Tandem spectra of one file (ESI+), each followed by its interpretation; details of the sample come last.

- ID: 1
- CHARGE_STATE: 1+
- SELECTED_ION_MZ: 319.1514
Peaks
[231.077, 13] "C12H11N2O3+ (loss of C2H8N4)"
[233.140, 7] "C12H17N4O+ (loss of C2H2N2O2)"
[254.935, 6]
[255.077, 6]
[259.120, 17] "C13H15N4O2+ (loss of CH4N2O)"
[277.130, 100] "C13H17N4O3+ (loss of CH2N2)"
[302.125, 51] "C14H16N5O3+ (loss of NH3)"
[319.152, 89] "C14H19N6O3+ (precursor)"
-> Best ion formula, uncertain: C14H19N6O3+. Eluted at 1.9 min.

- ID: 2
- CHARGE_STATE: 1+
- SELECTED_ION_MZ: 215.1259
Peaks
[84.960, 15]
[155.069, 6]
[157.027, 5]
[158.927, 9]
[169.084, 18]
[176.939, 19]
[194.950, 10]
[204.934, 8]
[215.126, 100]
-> Likely inorganic or metal-containing ion. A better scan would help confirm this. Eluted at 1.8 min.

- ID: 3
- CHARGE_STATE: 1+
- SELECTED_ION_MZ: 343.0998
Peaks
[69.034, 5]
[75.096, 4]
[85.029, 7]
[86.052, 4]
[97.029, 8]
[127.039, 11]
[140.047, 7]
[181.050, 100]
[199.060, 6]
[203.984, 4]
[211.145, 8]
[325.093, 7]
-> Tentative formulas, best first: C13H20NaO9+ (score 0.68, explains 69%). Top candidate: [M+Na]+ of C13H20O9. If C13H20NaO9+: fragments: 199.060 C9H11O5+, 181.050 C9H9O4+, 127.039 C6H7O3+, 97.029 C5H5O2+, 85.029 C4H5O2+, 69.034 C4H5O+. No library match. Eluted at 1.8 min.

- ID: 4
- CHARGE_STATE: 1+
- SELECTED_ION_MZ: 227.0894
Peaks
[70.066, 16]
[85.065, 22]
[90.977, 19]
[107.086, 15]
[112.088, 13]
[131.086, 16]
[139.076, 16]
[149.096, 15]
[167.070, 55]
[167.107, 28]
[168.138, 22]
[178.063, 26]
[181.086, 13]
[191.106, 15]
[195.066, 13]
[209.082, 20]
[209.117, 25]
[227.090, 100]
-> Small ions: 85.065 C5H9O+, 70.066 C4H8N+. Possible markers: 70.066 (proline immonium). No confident formula. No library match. Eluted at 1.9 min.

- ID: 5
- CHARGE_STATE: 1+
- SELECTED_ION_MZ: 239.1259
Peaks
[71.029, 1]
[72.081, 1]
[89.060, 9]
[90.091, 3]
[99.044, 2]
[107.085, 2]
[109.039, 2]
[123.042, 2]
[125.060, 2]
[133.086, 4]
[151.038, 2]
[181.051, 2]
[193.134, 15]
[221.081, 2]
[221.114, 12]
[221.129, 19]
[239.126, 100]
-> Composition C11H20NaO4+; not identified further. A better scan would help confirm this. Eluted at 1.9 min.

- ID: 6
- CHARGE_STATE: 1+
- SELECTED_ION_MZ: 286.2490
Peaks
[100.076, 4] "C5H10NO+ (loss of C10H22N2O)"
[128.107, 100] "C7H14NO+ (loss of C8H18N2O)"
[142.123, 9] "C8H16NO+ (loss of C7H16N2O)"
[286.249, 87] "C15H32N3O2+ (precursor)"
-> Best ion formula, uncertain: C15H32N3O2+. Eluted at 1.9 min.
Candidates for C15H31N3O2 [M+H]+, with the chance of each: 11% CCCC(=O)NCCCCNCCCNC(=O)CCC (in silico) | 4% CC(C)C(=O)NCCCCNCCCNC(=O)C(C)C (in silico) | 85% other

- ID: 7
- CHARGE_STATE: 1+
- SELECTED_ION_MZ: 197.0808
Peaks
[73.029, 31] "C3H5O2+ (loss of C7H8O2)"
[125.060, 29] "C7H9O2+ (loss of C3H4O2)"
[151.039, 100] "C8H7O3+ (loss of C2H6O)"
[151.075, 4]
[179.070, 35] "C10H11O3+ (loss of H2O)"
[197.081, 14] "C10H13O4+ (precursor)"
-> [M+H]+ of C10H12O4; best candidate, uncertain: beta-Hydroxypropiovanillone, COc1cc(C(=O)CCO)ccc1O. Likely class: Organooxygen compounds. Eluted at 1.9 min.
Candidates for C10H12O4 [M+H]+, with the chance of each: 57% beta-Hydroxypropiovanillone, COc1cc(C(=O)CCO)ccc1O | 3% 3-hydroxy-1-(3-hydroxy-4-methoxyphenyl)propan-1-one, COc1ccc(C(=O)CCO)cc1O | 40% other

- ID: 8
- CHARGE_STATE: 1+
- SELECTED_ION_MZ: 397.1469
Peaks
[87.918, 4]
[143.829, 4]
[161.967, 4]
[234.087, 16] "C11H15NaO4+•"
[235.094, 12] "C11H16NaO4+ (loss of C6H10O5)"
[296.336, 5]
[397.147, 100] "C17H26NaO9+ (precursor)"
-> Best ion formula, uncertain: C17H26NaO9+. Eluted at 1.9 min.
Candidates for C17H26O9 [M+Na]+, with the chance of each: 20% Dihydrosyringin, COc1cc(CCCO)cc(OC)c1OC1OC(CO)C(O)C(O)C1O | 11% CCC(O)c1cc(OC)c(OC2OC(CO)C(O)C(O)C2O)c(OC)c1 | 5% COc1cc(CCCO)cc(CO)c1OC1OC(CO)C(O)C(O)C1O | 64% other

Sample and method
Species: Homo sapiens
MS platform: Q Exactive
Sample: clinical group: Staphylococcus aureus device infection; treatment: bacteriophage therapy with antibiotics; time: day 10; method: C18 reverse phase, positive ESI, Q Exactive; material: feces swab; extract: ethanol-water (9:1)
Dataset: Bacteriophage
Repository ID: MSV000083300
